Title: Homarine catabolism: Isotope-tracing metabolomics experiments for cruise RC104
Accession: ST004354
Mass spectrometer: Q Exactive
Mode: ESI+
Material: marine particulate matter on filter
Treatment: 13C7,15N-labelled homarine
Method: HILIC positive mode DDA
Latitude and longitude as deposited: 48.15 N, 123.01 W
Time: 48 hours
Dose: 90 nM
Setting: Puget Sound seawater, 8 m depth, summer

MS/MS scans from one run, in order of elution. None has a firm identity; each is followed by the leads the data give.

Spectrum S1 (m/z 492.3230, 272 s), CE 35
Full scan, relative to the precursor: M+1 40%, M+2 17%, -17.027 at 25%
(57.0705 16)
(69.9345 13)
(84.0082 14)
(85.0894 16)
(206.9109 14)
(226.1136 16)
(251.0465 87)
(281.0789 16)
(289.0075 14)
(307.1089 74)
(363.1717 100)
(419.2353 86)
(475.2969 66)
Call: Composition C28H47NO4P+; not identified further.

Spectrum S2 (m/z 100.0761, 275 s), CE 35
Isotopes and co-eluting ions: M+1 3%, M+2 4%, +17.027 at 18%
(55.0550 1) "C4H7+ loss of CH3NO"
(58.0295 2) "C2H4NO+ loss of C3H6"
(69.0342 2) "C4H5O+ loss of CH5N"
(69.9081 1)
(71.0501 1) "C4H7O+ loss of CH3N"
(72.0451 8) "C3H6NO+ loss of C2H4"
(72.0815 1) "C4H10N+ loss of CO"
(72.8973 1)
(82.0487 1)
(82.0658 1) "C5H8N+ loss of H2O"
(83.0246 1)
(83.0498 2) "C5H7O+ loss of NH3"
(83.0862 3)
(100.0762 100) "C5H10NO+ precursor"
Call: Ion C5H10NO+, likely [M+H]+ of C5H9NO; structure open. Estimated probability 0.86.
Chance of each structure for C5H9NO [M+H]+: Butyl isocyanate, CCCCN=C=O 0.16 | 4-ethylazetidin-2-one, CCC1CC(=O)N1 0.07 | something else 0.77

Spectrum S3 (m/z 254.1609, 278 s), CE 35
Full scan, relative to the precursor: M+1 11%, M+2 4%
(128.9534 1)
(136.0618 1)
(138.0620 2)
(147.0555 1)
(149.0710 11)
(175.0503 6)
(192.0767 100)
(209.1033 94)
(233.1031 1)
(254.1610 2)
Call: Mass differences fit C2H7N to 209.1033. By mass alone: 149.0710 C8H9N2O+.

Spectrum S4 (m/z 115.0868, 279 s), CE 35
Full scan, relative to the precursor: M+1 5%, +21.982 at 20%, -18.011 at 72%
(55.0550 2)
(58.0659 2)
(70.0658 100) "C4H8N+ loss of CH3NO"
(72.0815 17) "C4H10N+ loss of HNCO"
(87.0921 2)
(97.0764 7) "C5H9N2+ loss of H2O"
(98.0970 4)
(115.0868 32) "C5H11N2O+ precursor"
Call: Ion C5H11N2O+, likely [M+H]+ of C5H10N2O; structure open. Likely class: Carboxylic acids and derivatives. Estimated probability 0.75.
Chance of each structure: 3-aminopiperidin-2-one, NC1CCCNC1=O as [M+H]+ 0.46 | Ornithine, NCCCC(N)C(=O)O as [M+H-H2O]+ 0.18 | something else 0.36

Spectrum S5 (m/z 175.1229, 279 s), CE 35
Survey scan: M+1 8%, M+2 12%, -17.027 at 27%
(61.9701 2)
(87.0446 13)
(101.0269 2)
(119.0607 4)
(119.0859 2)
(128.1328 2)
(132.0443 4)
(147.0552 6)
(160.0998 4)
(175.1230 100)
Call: Ion formula probably C11H15N2+. A better scan would help confirm this.

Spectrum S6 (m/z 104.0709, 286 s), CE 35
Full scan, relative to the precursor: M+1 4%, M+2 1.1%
(57.0342 25) "C3H5O+ loss of CH5NO"
(58.0658 8) "C3H8N+ loss of CH2O2"
(65.0756 4)
(72.0450 6) "C3H6NO+ loss of CH4O"
(72.0812 4)
(75.0446 10) "C3H7O2+ loss of CH3N"
(82.0842 3)
(86.0606 90) "C4H8NO+ loss of H2O"
(104.0710 100) "C4H10NO2+ precursor"
Call: Likely 3-aminoisobutanoic acid, CC(CN)C(=O)O (C4H9NO2, [M+H]+). Estimated probability 0.79.
Chance of each structure for C4H9NO2 [M+H]+: 3-aminoisobutanoic acid, CC(CN)C(=O)O 0.79 | something else 0.21

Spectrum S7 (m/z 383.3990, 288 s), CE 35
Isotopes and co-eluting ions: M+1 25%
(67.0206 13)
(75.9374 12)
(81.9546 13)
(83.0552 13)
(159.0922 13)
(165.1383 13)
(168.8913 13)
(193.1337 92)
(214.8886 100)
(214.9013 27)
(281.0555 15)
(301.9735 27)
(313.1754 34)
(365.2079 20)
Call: By mass alone: 159.0922 C10H11N2+.

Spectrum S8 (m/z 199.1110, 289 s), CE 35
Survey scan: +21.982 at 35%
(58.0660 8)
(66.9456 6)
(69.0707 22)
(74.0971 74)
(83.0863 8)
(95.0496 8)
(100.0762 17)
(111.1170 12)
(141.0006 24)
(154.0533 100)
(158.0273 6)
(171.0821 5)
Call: Mass differences fit C2H7N to 154.0533. By mass alone: 111.1170 C8H15+, 95.0496 C6H7O+.
